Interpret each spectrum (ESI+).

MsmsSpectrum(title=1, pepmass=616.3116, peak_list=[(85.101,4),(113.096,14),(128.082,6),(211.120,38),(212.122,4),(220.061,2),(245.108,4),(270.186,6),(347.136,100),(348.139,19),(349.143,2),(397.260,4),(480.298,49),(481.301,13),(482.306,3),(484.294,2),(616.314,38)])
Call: Fragments with one fitting formula: 128.082 C5H10N3O+, 113.096 C7H13O+. RT 972 s.

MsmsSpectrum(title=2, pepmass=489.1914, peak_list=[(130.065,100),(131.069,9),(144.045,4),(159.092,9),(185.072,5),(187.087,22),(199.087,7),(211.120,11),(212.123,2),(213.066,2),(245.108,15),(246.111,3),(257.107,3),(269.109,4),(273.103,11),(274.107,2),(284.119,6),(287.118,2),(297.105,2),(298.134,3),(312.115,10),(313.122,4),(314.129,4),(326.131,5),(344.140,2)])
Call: Fragments with one fitting formula: 159.092 C10H11N2+, 130.065 C9H8N+. Possible markers: 130.065 (indole methylene). Tentative formulas, best first: C30H25N4O3+, score 0.13. RT 974 s.

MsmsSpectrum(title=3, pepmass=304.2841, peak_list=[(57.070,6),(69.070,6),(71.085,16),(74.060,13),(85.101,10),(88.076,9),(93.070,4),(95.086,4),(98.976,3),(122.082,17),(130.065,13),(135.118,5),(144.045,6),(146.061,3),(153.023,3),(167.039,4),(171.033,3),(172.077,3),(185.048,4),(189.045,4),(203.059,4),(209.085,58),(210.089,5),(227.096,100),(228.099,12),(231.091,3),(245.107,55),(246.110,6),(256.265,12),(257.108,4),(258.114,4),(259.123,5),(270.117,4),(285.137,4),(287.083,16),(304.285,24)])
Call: Composition C17H38NO3+; not identified further. A better scan would help confirm this. Much of the strong signal is not assigned to this ion. RT 982 s.

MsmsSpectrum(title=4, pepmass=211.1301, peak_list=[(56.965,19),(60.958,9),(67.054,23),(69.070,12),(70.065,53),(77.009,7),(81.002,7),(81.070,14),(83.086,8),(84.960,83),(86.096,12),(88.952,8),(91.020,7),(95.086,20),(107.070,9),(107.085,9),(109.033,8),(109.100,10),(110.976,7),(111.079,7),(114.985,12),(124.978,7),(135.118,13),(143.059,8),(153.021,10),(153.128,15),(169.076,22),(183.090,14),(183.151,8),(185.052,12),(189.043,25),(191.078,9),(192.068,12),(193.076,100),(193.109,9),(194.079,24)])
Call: Fragments with one fitting formula: 69.070 C5H9+. RT 987 s.

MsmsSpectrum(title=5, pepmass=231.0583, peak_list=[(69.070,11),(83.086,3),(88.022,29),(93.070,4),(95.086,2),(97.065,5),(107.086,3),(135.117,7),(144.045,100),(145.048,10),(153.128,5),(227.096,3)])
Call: [M+H]+ of C12H10N2OS; best candidate, uncertain: 3-(4,5-dihydro-1,3-thiazole-2-carbonyl)-1H-indole, O=C(C1=NCCS1)c1c[nH]c2ccccc12. Class: Indoles and derivatives. Estimated probability 0.53. RT 989 s.
Candidates for C12H10N2OS [M+H]+, with the chance of each: 3-(4,5-dihydro-1,3-thiazole-2-carbonyl)-1H-indole, O=C(C1=NCCS1)c1c[nH]c2ccccc12 0.53 | none of these 0.47
Assigned peaks: 144.045 C9H6NO+ (loss of C3H5NS) | 88.022 C3H6NS+

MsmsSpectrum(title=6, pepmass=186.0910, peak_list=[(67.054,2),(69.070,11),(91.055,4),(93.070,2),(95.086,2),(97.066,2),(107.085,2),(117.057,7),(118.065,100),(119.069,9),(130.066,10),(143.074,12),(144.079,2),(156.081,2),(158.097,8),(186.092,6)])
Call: [M+H]+ of C12H11NO; best candidate, uncertain: N-(2-ethynylphenyl)cyclopropanecarboxamide, C#Cc1ccccc1NC(=O)C1CC1. Estimated probability 0.52. RT 990 s.
Candidates for C12H11NO [M+H]+, with the chance of each: N-(2-ethynylphenyl)cyclopropanecarboxamide, C#Cc1ccccc1NC(=O)C1CC1 0.52 | N-(2-ethynylphenyl)but-2-enamide, C#Cc1ccccc1NC(=O)C=CC 0.09 | none of these 0.39
Assigned peaks: 186.092 precursor | 158.097 C11H12N+ (loss of CO) | 143.074 C10H9N+• | 130.066 C9H8N+ (loss of C3H4O) | 118.065 C8H8N+ (loss of C4H4O) | 91.055 C7H7+ (loss of C5H5NO)

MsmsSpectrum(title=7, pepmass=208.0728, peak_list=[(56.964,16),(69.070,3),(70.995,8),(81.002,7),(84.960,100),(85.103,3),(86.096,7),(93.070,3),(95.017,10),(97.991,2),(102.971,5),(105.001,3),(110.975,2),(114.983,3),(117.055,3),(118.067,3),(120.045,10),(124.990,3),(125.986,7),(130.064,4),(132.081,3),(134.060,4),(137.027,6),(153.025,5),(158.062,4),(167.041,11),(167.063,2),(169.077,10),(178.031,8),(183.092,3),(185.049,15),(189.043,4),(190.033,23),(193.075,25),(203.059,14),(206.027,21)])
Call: Composition C12H11NNaO+; not identified further. This ion alone may not settle the call. Much of the strong signal is not assigned to this ion. RT 991 s.

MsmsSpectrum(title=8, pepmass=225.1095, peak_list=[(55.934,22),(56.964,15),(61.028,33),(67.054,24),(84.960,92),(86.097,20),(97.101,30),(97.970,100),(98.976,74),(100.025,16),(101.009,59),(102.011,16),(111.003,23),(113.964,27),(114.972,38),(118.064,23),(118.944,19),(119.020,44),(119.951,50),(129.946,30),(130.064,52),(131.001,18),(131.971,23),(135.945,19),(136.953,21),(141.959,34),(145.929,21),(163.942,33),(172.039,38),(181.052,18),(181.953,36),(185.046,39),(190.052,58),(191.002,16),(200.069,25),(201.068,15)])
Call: Fragments with one fitting formula: 97.101 C7H13+, 67.054 C5H7+, 61.028 C2H5O2+. RT 1001 s.

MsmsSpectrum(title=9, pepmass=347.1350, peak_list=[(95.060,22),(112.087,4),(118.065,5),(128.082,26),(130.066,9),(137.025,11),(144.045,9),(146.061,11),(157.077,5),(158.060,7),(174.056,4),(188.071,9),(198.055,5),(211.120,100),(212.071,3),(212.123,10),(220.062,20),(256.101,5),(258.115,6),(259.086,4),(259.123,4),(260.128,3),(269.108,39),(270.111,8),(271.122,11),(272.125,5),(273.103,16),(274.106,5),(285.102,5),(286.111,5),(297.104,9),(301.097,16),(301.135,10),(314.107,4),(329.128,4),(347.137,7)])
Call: Likely formula C16H18N4O5 ([M+H]+, ion C16H19N4O5+). Class: Carboxylic acids and derivatives. Estimated probability 0.85. RT 1007 s.
Candidates for C16H18N4O5 [M+H]+, with the chance of each: CC1OC(c2cccc(O)c2O)=NC1C(=O)N(O)CCc1c[nH]cn1 0.09 | OPV, CC1ON(CCc2cnc[nH]2)C(=O)C1NC(=O)c1cccc(O)c1O 0.09 | none of these 0.82
Assigned peaks: 347.137 precursor | 211.120 C9H15N4O2+ | 198.055 C12H8NO2+ | 188.071 C11H10NO2+ | 158.060 C10H8NO+ | 157.077 C10H9N2+ | 146.061 C9H8NO+ | 144.045 C9H6NO+ | 137.025 C7H5O3+ | 130.066 C9H8N+ | 128.082 C5H10N3O+ | 118.065 C8H8N+ | 95.060 C5H7N2+

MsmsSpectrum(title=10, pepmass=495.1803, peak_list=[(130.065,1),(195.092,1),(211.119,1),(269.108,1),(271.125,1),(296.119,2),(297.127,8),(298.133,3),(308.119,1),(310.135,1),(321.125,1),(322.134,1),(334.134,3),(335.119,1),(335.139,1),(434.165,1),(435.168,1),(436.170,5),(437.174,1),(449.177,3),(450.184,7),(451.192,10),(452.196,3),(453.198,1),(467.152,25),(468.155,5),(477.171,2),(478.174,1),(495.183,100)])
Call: Precursor loses C2H4 to 467.152, CO2 to 451.192, CH2O2 to 449.177. RT 1011 s.

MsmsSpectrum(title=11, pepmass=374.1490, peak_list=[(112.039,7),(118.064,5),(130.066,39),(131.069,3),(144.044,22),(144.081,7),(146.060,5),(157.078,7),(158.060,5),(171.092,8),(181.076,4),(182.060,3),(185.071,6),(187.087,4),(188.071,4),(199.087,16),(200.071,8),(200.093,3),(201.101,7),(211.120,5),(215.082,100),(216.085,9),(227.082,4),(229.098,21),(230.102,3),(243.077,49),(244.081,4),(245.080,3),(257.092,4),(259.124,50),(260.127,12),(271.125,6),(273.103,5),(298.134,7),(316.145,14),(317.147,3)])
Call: Reads as calcium adduct ion (CaC18H26N2O4+). Estimated probability 0.59. RT 1020 s.

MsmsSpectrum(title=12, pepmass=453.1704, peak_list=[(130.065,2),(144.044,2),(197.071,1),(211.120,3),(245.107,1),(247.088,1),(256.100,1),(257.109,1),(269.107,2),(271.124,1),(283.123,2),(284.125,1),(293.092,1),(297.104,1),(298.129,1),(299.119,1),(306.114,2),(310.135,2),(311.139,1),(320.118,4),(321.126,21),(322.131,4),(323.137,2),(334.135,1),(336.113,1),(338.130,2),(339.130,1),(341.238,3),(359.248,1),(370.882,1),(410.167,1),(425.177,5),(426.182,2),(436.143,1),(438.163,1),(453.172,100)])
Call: Precursor loses CO to 425.177. Fragments with one fitting formula: 130.065 C9H8N+. RT 1023 s.

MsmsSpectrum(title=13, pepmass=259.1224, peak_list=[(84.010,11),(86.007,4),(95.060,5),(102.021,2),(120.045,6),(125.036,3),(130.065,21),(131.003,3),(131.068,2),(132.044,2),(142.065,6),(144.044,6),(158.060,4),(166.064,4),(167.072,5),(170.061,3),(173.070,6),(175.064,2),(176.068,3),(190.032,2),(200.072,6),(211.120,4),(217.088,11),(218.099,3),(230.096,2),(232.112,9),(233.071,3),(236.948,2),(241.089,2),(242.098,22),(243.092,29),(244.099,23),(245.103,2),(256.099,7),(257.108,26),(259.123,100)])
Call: Composition C18H15N2+; not identified further. RT 1024 s.

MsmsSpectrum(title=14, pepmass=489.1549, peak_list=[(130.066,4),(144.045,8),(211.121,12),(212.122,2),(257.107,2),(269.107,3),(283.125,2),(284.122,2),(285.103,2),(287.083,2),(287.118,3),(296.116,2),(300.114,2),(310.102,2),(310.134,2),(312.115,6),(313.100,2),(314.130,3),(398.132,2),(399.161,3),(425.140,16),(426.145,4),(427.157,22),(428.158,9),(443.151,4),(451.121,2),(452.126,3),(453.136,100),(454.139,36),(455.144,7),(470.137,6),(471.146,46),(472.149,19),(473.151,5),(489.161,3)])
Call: Precursor loses H2O to 471.146, 2 H2O to 453.136, CH2O2 + H2O to 425.140. RT 1034 s.

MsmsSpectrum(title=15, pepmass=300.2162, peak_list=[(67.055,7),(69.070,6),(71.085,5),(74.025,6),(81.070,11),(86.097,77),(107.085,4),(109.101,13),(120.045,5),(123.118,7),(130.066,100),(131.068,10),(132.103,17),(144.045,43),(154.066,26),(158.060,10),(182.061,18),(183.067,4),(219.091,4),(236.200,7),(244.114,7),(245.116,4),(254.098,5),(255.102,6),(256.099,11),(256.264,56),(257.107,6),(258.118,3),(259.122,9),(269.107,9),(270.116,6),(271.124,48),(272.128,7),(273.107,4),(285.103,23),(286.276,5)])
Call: Ion formula probably C16H30NO4+. RT 1036 s.

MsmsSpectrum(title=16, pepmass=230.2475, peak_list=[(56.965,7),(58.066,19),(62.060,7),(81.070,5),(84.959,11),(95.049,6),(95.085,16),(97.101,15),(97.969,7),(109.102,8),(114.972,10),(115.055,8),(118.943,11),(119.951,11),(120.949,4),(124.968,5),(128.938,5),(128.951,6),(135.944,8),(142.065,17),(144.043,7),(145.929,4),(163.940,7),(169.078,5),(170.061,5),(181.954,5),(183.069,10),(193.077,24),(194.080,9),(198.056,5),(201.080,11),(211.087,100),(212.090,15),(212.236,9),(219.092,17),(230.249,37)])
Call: Likely formula C14H28O ([M+NH4]+, ion C14H32NO+). Much of the strong signal is not assigned to this ion. RT 1038 s.

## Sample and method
Sample origin: Pseudomonas putida
Mass spectrometer: maXis
Preparation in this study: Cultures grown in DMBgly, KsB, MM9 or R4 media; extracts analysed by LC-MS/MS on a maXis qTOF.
Study design: Paired omics dataset of Pseudomonas, Streptomyces and Nocardia strains grown in different media, with medium controls and blanks. Metabolites were profiled by LC-MS for molecular networking.
Strain: BW11M1
Medium: DMBgly
Dataset: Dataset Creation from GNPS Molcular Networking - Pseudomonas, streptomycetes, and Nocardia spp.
